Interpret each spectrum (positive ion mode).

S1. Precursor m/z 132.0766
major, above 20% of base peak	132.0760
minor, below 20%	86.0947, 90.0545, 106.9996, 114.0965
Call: Best ion formula, uncertain: C4H10N3O2+. Retention 19 s.

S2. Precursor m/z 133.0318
major, above 20% of base peak	133.0312 [C5H9O2S+ (precursor)]
minor, below 20%	85.0099 [C4H5S+ (CH4O2 lost)], 86.0563, 87.0265 [C4H7S+ (CH2O2 lost)], 91.0217 [C3H7OS+ (C2H2O lost)], 105.0040, 114.0911, 116.0334, 116.0851
Call: Ion C5H9O2S+, likely [M+H]+ of C5H8O2S; structure open. Retention 22 s.
Candidates for C5H8O2S [M+H]+, with the chance of each: 17% THTC, O=C(O)C1CCCS1; 83% none of these

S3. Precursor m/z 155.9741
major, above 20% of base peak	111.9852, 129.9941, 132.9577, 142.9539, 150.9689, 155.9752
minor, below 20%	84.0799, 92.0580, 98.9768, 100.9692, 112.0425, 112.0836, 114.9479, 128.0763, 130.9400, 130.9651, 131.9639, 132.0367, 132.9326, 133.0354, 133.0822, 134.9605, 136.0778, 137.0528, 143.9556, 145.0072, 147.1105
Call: Likely inorganic or metal-containing ion. Retention 23 s.

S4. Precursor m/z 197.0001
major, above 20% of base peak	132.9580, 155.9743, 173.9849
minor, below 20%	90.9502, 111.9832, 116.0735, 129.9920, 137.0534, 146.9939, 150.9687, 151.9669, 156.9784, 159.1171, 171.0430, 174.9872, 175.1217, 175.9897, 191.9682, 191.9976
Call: Likely inorganic or metal-containing ion. Retention 26 s.

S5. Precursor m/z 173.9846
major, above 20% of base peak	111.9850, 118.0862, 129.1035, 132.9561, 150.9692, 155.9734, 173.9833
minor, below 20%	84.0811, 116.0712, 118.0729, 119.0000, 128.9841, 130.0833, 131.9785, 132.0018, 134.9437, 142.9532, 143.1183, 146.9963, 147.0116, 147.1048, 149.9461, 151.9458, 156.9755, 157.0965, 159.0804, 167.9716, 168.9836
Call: Likely inorganic or metal-containing ion. This scan alone may not settle the call. Retention 27 s.

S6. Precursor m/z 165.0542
major, above 20% of base peak	119.0457, 123.0440 [C7H7O2+ (C2H2O lost)]
minor, below 20%	77.0394 [C6H5+ (C3H4O3 lost)], 84.9614, 88.9951, 91.0521, 101.0615, 109.1010, 119.0189, 124.0447, 125.9867, 130.9995, 139.0771, 140.0801, 141.1480, 142.0440, 143.9969, 146.9929, 147.0464, 147.9946, 148.0462, 149.0139, 149.0451, 162.0072, 165.0555 [C9H9O3+ (precursor)]
Call: Composition C9H9O3+; not identified further. This scan alone may not settle the call. Retention 28 s.

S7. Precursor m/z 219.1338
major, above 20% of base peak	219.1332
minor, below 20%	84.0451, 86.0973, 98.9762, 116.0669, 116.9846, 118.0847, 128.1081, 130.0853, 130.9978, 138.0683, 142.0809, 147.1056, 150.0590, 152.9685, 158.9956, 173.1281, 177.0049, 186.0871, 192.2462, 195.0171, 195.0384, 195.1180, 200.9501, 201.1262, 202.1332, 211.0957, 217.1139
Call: Best ion formula, uncertain: C9H19N2O4+. Retention 35 s.

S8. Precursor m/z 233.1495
major, above 20% of base peak	86.0967 [C5H12N+], 233.1494 [C10H21N2O4+ (precursor)]
minor, below 20%	84.9628, 85.0853, 87.0553, 87.1047, 106.0467, 120.0656 [C4H10NO3+], 132.9565, 142.9348, 147.1088, 152.0790, 159.0165, 174.1183, 174.9747, 179.0548, 181.0131, 190.9696, 191.0130, 191.9762, 192.9782, 193.0111, 198.0438, 205.0488, 209.9823, 210.9949, 215.1388 [C10H19N2O3+ (H2O lost)], 216.9850
Call: Best ion formula, uncertain: C10H21N2O4+. Retention 40 s.

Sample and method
Species: Mus musculus
MS platform: maXis
Study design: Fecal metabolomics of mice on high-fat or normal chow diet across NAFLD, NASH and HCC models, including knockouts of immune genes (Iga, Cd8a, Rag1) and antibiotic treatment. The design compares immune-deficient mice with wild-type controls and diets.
Extract: ethanol-water (9:1)
Strain: C57Bl/6
Antibiotics: none
Health: NASH, obesity, HCC
Time: 11 months
Treatment: high-fat diet
Material: feces
Method: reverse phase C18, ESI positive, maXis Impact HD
Genotype: wild type
Project: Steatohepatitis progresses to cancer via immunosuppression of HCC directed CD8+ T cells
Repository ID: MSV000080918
